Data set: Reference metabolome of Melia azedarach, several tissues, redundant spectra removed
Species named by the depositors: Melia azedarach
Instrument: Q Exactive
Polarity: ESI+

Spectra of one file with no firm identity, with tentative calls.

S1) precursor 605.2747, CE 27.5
405.2061 (36, C26H29O4+), 387.1964 (25, C26H27O3+), 231.1379 (23, C15H19O2+), 213.1275 (30, C15H17O+), 171.1168 (29, C13H15+), 161.0963 (21, C11H13O+), 159.0806 (23, C11H11O+), 157.1012 (20, C12H13+), 147.0806 (43, C10H11O+), 131.0495 (21, C9H7O+), 119.0859 (21, C9H11+), 105.0703 (21, C8H9+), 105.0340 (100, C7H5O+), 91.0548 (22, C7H7+)
ID: Tentatively 1-O-Deacetylohchinolide A, CC(=O)OC1CC(O)C2(C)C3C(OCC13C)C(OC(=O)c1ccccc1)C1(C)C3=C(C)C(c4ccoc4)CC3OC(=O)CC12 or a related isomer (C35H40O9, [M+H]+).

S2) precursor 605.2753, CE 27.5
405.2067 (35, C26H29O4+), 387.1949 (24), 231.1383 (22, C15H19O2+), 213.1275 (22, C15H17O+), 185.1329 (25, C14H17+), 171.1171 (35, C13H15+), 161.0963 (24, C11H13O+), 159.0808 (23, C11H11O+), 157.1013 (20, C12H13+), 147.0806 (45, C10H11O+), 119.0860 (24, C9H11+), 105.0340 (100, C7H5O+), 95.0498 (20, C6H7O+), 91.0549 (23, C7H7+)
ID: Tentatively 1-O-Deacetylohchinolide A, CC(=O)OC1CC(O)C2(C)C3C(OCC13C)C(OC(=O)c1ccccc1)C1(C)C3=C(C)C(c4ccoc4)CC3OC(=O)CC12 or a related isomer (C35H40O9, [M+H]+).

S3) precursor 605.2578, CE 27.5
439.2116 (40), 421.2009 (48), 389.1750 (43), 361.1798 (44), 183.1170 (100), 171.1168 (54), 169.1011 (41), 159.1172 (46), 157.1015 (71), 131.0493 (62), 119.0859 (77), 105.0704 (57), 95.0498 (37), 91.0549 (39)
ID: By mass alone: 171.1168 C13H15+, 169.1011 C13H13+, 159.1172 C12H15+, 157.1015 C12H13+, 119.0859 C9H11+, 105.0704 C8H9+, 95.0498 C6H7O+, 91.0549 C7H7+. Formula: undetermined. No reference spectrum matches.
